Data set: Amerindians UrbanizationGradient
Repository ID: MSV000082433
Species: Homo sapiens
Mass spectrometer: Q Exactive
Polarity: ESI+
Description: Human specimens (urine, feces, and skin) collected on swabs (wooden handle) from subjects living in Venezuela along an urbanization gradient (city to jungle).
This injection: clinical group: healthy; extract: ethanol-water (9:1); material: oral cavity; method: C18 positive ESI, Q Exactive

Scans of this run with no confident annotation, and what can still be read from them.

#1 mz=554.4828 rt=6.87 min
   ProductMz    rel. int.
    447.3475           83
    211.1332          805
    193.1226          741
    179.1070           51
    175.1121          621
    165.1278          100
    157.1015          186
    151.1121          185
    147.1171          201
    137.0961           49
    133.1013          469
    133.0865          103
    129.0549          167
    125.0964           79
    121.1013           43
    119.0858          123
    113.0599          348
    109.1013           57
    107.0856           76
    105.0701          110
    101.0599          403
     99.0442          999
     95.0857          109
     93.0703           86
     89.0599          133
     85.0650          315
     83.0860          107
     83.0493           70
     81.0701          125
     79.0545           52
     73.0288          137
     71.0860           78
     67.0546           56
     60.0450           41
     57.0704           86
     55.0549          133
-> Small ions: 147.1171 C11H15+, 113.0599 C6H9O2+, 101.0599 C5H9O2+, 99.0442 C5H7O2+, 85.0650 C5H9O+.

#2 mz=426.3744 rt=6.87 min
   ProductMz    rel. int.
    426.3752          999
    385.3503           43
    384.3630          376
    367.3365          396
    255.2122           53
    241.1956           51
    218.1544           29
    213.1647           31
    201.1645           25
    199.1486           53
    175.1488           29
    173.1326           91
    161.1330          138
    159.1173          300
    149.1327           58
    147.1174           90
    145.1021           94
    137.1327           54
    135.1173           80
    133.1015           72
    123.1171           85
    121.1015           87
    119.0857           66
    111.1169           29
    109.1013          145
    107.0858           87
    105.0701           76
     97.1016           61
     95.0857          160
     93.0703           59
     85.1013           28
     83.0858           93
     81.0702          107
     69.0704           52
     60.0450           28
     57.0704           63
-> Neutral losses: C2H2O to 384.3630. Best ion formula, uncertain: C29H48NO+. This scan alone may not settle the call. (p = 0.74)

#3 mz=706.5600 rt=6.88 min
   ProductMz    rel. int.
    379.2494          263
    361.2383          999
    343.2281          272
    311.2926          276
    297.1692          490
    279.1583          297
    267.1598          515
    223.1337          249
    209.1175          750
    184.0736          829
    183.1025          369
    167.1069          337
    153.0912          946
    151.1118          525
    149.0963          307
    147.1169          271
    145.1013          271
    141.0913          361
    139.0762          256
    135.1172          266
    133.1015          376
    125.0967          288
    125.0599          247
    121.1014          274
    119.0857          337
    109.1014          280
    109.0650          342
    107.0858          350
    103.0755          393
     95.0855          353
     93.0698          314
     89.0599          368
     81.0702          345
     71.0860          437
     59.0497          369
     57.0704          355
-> Small ions: 151.1118 C10H15O+, 103.0755 C5H11O2+, 89.0599 C4H9O2+, 71.0860 C5H11+, 59.0497 C3H7O+.

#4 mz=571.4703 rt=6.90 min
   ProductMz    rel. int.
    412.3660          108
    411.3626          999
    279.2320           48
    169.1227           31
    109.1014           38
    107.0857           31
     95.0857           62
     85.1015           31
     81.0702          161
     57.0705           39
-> Small ions: 95.0857 C7H11+, 81.0702 C6H9+. Tentative formulas, best first: C37H63O4+ 0.56; C32H63N2O6+ 0.08.

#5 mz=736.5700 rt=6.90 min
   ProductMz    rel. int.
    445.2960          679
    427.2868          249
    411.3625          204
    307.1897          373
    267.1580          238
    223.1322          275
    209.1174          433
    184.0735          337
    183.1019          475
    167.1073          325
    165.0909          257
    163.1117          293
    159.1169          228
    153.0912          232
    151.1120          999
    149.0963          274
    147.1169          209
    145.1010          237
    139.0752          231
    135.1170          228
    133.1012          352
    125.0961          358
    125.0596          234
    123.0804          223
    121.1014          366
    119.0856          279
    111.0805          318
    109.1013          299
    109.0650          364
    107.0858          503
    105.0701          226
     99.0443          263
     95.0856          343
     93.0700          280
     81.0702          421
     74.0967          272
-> Small ions: 151.1120 C10H15O+, 109.0650 C7H9O+, 107.0858 C8H11+, 95.0856 C7H11+, 81.0702 C6H9+. Tentative formulas, best first: C43H78NO8+ 0.58. The first would be C43H77NO8 as [M+H]+.

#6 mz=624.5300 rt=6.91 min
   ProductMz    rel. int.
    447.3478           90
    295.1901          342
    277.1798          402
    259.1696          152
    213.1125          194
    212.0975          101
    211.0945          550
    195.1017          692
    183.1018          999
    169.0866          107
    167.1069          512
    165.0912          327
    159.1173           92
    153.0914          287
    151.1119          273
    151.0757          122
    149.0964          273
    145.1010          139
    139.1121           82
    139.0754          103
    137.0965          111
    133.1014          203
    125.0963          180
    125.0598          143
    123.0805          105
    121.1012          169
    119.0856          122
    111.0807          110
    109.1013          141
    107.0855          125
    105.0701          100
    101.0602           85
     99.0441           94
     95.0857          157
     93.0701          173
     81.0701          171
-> Small ions: 151.1119 C10H15O+, 149.0964 C10H13O+, 95.0857 C7H11+, 93.0701 C7H9+, 81.0701 C6H9+. Tentative formulas, best first: C36H70N3O5+ 0.13.

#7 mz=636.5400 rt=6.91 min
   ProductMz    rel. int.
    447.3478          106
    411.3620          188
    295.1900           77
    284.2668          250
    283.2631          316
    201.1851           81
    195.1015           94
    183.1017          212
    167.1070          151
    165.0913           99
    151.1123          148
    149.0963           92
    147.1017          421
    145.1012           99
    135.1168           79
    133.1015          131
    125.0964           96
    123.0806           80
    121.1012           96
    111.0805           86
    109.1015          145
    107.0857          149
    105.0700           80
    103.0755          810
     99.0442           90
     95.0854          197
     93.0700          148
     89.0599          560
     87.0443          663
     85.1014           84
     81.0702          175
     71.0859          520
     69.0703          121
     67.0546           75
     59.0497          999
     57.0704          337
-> Small ions: 103.0755 C5H11O2+, 89.0599 C4H9O2+, 87.0443 C4H7O2+, 71.0859 C5H11+, 59.0497 C3H7O+. Tentative formulas, best first: C35H74NO8+ 0.79.

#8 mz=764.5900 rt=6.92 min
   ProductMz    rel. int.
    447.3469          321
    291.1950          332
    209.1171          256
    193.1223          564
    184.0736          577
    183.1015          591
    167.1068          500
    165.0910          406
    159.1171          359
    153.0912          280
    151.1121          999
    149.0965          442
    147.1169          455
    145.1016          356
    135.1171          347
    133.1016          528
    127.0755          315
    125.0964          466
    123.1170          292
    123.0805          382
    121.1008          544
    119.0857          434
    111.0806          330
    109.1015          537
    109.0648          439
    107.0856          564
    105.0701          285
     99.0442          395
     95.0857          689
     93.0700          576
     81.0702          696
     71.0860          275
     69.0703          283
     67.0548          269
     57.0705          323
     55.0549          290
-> Small ions: 151.1121 C10H15O+, 107.0856 C8H11+, 95.0857 C7H11+, 93.0700 C7H9+, 81.0702 C6H9+.

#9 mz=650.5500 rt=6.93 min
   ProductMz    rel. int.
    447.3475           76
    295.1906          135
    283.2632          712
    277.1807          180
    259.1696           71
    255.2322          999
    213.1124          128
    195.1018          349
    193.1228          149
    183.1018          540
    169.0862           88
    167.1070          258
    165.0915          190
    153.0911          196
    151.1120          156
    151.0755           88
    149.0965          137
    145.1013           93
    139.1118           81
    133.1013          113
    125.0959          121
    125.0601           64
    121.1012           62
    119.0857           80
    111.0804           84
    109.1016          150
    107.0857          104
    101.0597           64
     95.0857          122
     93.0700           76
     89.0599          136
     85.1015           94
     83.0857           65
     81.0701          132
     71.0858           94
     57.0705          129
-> Small ions: 151.1120 C10H15O+, 149.0965 C10H13O+, 109.1016 C8H13+, 89.0599 C4H9O2+, 81.0701 C6H9+. Tentative formulas, best first: C43H72NO3+ 0.72.

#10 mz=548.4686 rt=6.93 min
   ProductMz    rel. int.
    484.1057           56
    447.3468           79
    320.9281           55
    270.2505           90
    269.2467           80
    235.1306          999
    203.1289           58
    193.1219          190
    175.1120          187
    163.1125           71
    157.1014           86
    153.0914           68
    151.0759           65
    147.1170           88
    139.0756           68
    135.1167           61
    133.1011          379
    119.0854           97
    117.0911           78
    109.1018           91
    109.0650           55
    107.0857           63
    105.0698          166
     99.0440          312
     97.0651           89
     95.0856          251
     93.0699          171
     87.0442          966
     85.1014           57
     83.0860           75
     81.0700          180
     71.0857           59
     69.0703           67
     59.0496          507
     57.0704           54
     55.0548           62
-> Small ions: 95.0856 C7H11+, 93.0699 C7H9+, 87.0442 C4H7O2+, 81.0700 C6H9+, 59.0496 C3H7O+.

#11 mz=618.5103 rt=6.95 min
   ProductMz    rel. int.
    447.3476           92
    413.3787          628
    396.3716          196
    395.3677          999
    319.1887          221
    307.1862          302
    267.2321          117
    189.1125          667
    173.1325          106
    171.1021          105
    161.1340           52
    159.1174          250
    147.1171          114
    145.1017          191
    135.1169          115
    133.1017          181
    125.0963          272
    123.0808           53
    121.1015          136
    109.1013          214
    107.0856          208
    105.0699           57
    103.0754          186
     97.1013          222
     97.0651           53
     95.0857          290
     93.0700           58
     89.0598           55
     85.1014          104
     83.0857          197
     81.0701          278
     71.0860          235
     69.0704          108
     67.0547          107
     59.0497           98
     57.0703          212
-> C38H68NO5+; most likely C38H64O5 as [M+NH4]+. No structure assigned. (p = 0.75)

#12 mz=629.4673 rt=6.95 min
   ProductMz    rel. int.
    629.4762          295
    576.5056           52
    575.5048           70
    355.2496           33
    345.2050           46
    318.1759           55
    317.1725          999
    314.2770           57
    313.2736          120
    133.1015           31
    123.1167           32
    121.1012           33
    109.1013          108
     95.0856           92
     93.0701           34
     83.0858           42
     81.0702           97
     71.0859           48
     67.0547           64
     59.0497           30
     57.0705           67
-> Small ions: 109.1013 C8H13+, 95.0856 C7H11+, 81.0702 C6H9+, 67.0547 C5H7+, 57.0705 C4H9+.

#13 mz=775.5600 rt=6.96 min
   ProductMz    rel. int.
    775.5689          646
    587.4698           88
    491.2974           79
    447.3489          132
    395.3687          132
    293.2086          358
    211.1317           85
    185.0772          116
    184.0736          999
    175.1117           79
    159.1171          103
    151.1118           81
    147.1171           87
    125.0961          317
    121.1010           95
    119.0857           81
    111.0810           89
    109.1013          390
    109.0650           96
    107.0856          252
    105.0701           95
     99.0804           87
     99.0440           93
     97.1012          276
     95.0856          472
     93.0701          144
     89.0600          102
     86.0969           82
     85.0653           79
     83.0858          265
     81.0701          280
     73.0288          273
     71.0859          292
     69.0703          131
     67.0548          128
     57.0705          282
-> Small ions: 109.1013 C8H13+, 95.0856 C7H11+, 81.0701 C6H9+, 71.0859 C5H11+, 57.0705 C4H9+.

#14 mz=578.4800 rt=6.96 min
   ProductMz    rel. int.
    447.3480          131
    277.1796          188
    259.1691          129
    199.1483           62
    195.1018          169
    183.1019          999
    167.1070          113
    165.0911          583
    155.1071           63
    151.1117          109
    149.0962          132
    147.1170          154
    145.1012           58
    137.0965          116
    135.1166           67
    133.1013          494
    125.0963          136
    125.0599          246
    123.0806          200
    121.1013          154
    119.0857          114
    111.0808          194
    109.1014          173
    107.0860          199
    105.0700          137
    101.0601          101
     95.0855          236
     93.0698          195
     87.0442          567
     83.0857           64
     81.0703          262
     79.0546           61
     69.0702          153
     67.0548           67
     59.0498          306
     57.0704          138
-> Small ions: 125.0599 C7H9O2+, 95.0855 C7H11+, 87.0442 C4H7O2+, 81.0703 C6H9+, 59.0498 C3H7O+. Tentative formulas, best first: C35H64NO5+ 0.50.

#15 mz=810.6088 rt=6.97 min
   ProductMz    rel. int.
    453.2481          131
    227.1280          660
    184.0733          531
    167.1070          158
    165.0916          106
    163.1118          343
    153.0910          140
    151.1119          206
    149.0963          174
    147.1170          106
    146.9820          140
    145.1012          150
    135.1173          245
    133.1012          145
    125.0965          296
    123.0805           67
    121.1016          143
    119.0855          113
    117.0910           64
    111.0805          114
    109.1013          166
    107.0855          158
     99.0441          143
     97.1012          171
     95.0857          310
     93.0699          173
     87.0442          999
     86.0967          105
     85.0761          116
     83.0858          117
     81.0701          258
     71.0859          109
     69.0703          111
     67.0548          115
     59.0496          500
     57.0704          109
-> Small ions: 135.1173 C10H15+, 95.0857 C7H11+, 87.0442 C4H7O2+, 81.0701 C6H9+, 59.0496 C3H7O+.

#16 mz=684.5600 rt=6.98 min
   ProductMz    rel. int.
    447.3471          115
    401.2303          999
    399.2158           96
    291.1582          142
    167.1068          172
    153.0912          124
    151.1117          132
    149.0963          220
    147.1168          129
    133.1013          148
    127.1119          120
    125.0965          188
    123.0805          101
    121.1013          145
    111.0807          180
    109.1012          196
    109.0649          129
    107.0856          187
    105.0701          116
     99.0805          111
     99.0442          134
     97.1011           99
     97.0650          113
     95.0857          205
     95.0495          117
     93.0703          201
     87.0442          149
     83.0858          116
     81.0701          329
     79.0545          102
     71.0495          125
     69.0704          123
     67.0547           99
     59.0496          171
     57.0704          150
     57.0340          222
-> Small ions: 149.0963 C10H13O+, 95.0857 C7H11+, 93.0703 C7H9+, 81.0701 C6H9+, 57.0340 C3H5O+.
